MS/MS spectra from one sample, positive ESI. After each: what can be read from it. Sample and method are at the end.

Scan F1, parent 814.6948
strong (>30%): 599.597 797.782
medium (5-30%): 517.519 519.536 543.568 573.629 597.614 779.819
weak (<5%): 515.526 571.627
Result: Ion formula C51H92NO6+; adduct and structure open. A better scan would help confirm this. RT 1545 s.

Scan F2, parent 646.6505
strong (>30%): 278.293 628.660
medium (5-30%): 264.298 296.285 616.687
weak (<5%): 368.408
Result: Reads as inorganic or metal-containing ion. Estimated probability 0.80. RT 1533 s.

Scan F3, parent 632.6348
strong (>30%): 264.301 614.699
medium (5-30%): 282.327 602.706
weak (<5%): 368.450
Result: Ion formula probably C42H82NO2+. A better scan would help confirm this. Some main peaks are unassigned, so the spectrum may be mixed. RT 1519 s.

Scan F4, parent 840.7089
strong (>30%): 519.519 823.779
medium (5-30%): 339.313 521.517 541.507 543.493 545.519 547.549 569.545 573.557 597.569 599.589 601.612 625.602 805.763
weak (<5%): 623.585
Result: Ion formula probably C53H94NO6+. A better scan would help confirm this. RT 1565 s.

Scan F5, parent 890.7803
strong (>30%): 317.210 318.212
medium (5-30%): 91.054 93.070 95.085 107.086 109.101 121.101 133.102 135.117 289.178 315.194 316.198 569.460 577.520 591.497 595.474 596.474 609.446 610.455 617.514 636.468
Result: Assigned ions: 617.514 C39H69O5+, 591.497 C37H67O5+, 577.520 C37H69O4+, 121.101 C9H13+, 109.101 C8H13+, 95.085 C7H11+. Ion formula probably C55H104NO7+. RT 1548 s.

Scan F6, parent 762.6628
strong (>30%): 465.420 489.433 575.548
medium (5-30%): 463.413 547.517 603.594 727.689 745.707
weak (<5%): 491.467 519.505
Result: Ion formula C47H88NO6+; adduct and structure open. A better scan would help confirm this. RT 1544 s.

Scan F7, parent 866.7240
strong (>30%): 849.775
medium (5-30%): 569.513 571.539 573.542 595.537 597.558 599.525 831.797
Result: Main product ions: 599.525 C36H71O6+, 569.513 C35H69O5+. Ion formula probably C55H96NO6+. Some main peaks are unassigned, so the spectrum may be mixed. RT 1556 s.

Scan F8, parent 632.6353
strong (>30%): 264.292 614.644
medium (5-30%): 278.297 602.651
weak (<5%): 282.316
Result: Ion formula probably C42H82NO2+. A better scan would help confirm this. Some main peaks are unassigned, so the spectrum may be mixed. RT 1509 s.

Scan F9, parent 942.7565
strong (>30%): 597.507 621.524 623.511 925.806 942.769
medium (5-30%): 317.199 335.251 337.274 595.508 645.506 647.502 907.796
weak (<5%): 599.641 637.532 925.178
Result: Ion formula probably C61H100NO6+. A better scan would help confirm this. Estimated probability 0.77. RT 1570 s.

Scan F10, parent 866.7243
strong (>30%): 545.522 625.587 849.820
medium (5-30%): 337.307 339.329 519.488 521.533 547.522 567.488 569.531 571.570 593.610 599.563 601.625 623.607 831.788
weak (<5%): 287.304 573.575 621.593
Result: Peaks explained: 599.563 C37H75O5+, 569.531 C39H69O2+, 547.522 C40H67+, 521.533 C35H69O2+. Ion formula probably C55H96NO6+. Some main peaks are unassigned, so the spectrum may be mixed. RT 1575 s.

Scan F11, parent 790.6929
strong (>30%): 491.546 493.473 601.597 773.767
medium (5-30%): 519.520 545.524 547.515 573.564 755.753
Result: Ion formula probably C49H92NO6+. RT 1564 s.

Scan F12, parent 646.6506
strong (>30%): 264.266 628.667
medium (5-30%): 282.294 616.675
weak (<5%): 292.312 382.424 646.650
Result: Ion formula probably C43H84NO2+. A better scan would help confirm this. Some main peaks are unassigned, so the spectrum may be mixed. RT 1543 s.

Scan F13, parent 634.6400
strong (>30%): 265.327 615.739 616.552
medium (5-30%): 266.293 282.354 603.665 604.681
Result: Reads as inorganic or metal-containing ion. Estimated probability 0.80. RT 1517 s.

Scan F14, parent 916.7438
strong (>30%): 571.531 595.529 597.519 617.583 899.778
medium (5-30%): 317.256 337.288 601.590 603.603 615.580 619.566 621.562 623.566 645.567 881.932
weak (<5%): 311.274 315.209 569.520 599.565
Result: Ion formula probably C59H98NO6+. A better scan would help confirm this. RT 1560 s.

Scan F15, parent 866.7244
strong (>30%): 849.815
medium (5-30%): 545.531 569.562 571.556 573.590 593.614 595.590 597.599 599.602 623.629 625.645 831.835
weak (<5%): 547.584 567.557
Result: Fragments: 597.599 C42H77O+, 547.584 C38H75O+, 545.531 C37H69O2+. Ion formula probably C55H96NO6+. RT 1565 s.

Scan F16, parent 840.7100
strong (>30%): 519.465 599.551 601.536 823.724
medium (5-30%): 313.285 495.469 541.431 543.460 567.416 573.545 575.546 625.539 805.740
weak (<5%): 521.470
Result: Main product ions: 625.539 C38H73O6+, 573.545 C35H73O5+. Ion formula probably C53H94NO6+. RT 1575 s.

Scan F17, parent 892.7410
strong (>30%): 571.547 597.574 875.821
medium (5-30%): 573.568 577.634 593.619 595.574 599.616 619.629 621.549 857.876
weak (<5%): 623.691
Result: Assigned ions: 599.616 C42H79O+, 571.547 C39H71O2+. Ion formula probably C57H98NO6+. RT 1572 s.

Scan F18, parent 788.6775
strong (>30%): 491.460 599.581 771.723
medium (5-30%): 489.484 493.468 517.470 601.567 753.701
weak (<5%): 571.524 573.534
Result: Ion formula probably C49H90NO6+. A better scan would help confirm this. Some main peaks are unassigned, so the spectrum may be mixed. RT 1533 s.

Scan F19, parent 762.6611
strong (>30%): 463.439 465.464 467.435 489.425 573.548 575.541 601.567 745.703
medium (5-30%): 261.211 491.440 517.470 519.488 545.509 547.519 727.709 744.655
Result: Ion formula C47H88NO6+; adduct and structure open. A better scan would help confirm this. RT 1534 s.

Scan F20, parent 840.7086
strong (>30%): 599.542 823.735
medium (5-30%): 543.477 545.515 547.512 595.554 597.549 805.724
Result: Peaks explained: 599.542 C40H71O3+, 545.515 C33H69O5+, 543.477 C36H63O3+. Ion formula probably C53H94NO6+. Estimated probability 0.85. RT 1554 s.

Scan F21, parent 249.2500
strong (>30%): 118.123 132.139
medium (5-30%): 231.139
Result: No formula scored well. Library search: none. RT 1541 s.

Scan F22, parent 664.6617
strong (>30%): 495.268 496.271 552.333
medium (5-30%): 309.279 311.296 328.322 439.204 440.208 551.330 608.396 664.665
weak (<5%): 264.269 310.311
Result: Fragments: 328.322 C20H42NO2+, 311.296 C20H39O2+, 309.279 C20H37O2+, 264.269 C18H34N+. Ion formula probably C43H86NO3+. Some main peaks are unassigned, so the spectrum may be mixed. RT 1538 s.

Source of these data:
Source: Homo sapiens
Instrument: LTQ Velos ETD
Preparation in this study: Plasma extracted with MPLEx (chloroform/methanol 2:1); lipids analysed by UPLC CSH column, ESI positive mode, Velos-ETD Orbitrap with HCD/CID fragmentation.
Method: LC-MS/MS lipidomics, positive mode
Material: blood plasma
Dataset: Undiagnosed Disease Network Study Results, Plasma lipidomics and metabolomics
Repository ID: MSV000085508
